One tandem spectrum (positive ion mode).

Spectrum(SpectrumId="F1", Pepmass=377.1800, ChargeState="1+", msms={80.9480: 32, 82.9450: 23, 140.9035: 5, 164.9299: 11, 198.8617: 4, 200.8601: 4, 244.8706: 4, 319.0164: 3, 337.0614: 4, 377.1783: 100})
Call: Tentative composition C15H30NaO9+. Another ion of the same compound would help confirm this. Retention time: 0.2 min.

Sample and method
Source given for the study: environmental samples
Acquired on: Q Exactive
Preparation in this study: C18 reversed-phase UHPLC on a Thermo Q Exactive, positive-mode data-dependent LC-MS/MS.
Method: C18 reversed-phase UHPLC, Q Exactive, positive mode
Study: EMP 500 Metabolomics
